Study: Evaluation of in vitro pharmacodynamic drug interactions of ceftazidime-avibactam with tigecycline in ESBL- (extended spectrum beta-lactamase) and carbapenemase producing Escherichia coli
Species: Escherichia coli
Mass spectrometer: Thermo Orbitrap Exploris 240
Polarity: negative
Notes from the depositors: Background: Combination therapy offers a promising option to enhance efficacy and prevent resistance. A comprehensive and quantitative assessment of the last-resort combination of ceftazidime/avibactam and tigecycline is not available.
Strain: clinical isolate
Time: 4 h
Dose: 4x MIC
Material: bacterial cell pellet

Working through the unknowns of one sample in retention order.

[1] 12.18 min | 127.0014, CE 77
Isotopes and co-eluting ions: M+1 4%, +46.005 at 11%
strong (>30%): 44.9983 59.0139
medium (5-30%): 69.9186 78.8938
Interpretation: Probably not a sample metabolite as such: salt cluster ion, C3H4O4Na-.

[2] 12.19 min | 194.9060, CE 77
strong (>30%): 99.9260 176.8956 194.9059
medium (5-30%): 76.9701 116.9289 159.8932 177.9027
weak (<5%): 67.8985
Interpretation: Likely inorganic or metal-containing ion.

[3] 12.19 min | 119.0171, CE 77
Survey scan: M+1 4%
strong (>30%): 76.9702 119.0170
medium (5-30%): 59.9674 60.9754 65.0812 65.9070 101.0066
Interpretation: Ion formula probably C4H7O2S-. Class: Sulfonyls.
Peaks: 119.0170: precursor; 101.0066: C4H5OS-; 76.9702: CHO2S-; 60.9754: CHOS-

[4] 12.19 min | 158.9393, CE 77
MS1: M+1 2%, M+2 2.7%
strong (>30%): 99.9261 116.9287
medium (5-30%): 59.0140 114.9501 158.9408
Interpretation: Likely inorganic or metal-containing ion.

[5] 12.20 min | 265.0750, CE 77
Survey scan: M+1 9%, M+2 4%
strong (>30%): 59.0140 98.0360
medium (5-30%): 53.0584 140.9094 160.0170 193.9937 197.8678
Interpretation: Ion formula probably C10H17O6S-. This scan alone may not settle the call. Much of the strong signal is not assigned to this ion.

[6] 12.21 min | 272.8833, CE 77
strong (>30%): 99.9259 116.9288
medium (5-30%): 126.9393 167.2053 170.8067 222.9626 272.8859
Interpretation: Likely inorganic or metal-containing ion.

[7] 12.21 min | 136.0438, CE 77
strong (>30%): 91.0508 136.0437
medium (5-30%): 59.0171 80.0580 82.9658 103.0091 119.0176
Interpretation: Ion formula probably C4H10NO2S-. This scan alone may not settle the call.

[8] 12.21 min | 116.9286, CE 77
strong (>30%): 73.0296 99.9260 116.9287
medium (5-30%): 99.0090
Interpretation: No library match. No formula scored well. The spectrum may be mixed.

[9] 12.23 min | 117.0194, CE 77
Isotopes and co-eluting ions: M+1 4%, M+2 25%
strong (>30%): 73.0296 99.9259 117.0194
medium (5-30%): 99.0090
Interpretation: [M-H]- of C4H6O4; best candidate, uncertain: Succinic acid, O=C(O)CCC(=O)O.
Structure candidates for C4H6O4 [M-H]-, most likely first: 60% Succinic acid, O=C(O)CCC(=O)O; 40% not listed
Peaks: 117.0194: precursor; 99.0090: C4H3O3-; 73.0296: C3H5O2-

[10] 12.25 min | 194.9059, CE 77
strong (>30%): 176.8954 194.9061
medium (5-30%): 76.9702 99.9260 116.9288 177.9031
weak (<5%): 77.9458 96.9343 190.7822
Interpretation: Likely inorganic or metal-containing ion.

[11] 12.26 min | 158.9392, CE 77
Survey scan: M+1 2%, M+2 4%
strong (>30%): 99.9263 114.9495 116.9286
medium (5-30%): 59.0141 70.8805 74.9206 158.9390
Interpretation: Likely inorganic or metal-containing ion.

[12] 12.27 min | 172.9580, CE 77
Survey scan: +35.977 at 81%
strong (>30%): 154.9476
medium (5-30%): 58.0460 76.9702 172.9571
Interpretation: Ion formula probably C2H5O5S2-. This scan alone may not settle the call.
Peaks: 172.9571: precursor; 154.9476: C2H3O4S2-; 76.9702: CHO2S-

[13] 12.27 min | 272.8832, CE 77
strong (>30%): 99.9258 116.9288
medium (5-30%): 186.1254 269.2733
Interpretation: Likely inorganic or metal-containing ion.

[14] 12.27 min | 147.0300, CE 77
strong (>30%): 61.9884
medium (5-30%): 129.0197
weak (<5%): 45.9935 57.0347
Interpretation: The ion is C5H7O5-. Much of the strong signal is not assigned to this ion. The spectrum may be mixed.

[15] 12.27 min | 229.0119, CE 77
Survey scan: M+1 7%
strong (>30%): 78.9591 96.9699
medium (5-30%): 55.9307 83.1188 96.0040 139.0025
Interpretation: [M-H]- of C5H11O8P; best candidate, uncertain: Ribulose 5-phosphate, O=C(CO)C(O)C(O)COP(=O)(O)O.
Structure candidates for C5H11O8P [M-H]-, most likely first: 52% Ribulose 5-phosphate, O=C(CO)C(O)C(O)COP(=O)(O)O; 13% Ribose 5-phosphate, O=P(O)(O)OCC1OC(O)C(O)C1O; 6% Ribose-5-phosphate, O=CC(O)C(O)C(O)COP(=O)(O)O; 29% not listed
Peaks: 96.9699: H2O4P-; 78.9591: O3P-

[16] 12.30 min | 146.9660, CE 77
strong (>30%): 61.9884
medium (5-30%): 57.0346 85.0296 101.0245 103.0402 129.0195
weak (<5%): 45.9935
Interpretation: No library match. No formula scored well.

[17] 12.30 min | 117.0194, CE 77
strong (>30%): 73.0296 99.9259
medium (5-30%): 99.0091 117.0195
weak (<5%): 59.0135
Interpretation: Tentatively Succinic acid, O=C(O)CCC(=O)O or a related isomer (C4H6O4, [M-H]-). The spectrum may be mixed.
Structure candidates for C4H6O4 [M-H]-, most likely first: 31% Succinic acid, O=C(O)CCC(=O)O; 69% not listed
Peaks: 117.0195: precursor; 99.0091: C4H3O3-; 73.0296: C3H5O2-

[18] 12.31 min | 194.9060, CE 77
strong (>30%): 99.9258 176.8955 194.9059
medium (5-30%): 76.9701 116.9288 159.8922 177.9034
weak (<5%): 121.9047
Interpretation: Likely inorganic or metal-containing ion.

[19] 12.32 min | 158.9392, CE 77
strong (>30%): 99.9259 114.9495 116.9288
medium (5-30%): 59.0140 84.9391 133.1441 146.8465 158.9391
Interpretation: Likely inorganic or metal-containing ion.

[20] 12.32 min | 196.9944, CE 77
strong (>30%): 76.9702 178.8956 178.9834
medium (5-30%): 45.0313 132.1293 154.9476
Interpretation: Likely inorganic or metal-containing ion.

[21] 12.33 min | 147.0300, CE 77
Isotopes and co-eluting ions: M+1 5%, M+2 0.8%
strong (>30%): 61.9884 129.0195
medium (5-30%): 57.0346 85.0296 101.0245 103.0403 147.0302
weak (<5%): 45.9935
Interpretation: The ion is C5H7O5-.
Peaks: 147.0302: precursor; 129.0195: C5H5O4-; 103.0403: C4H7O3-; 101.0245: C4H5O3-; 85.0296: C4H5O2-; 57.0346: C3H5O-

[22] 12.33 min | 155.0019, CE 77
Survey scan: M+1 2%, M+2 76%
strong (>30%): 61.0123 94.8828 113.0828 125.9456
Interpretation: Ion formula probably C3H7O5S-. This scan alone may not settle the call.
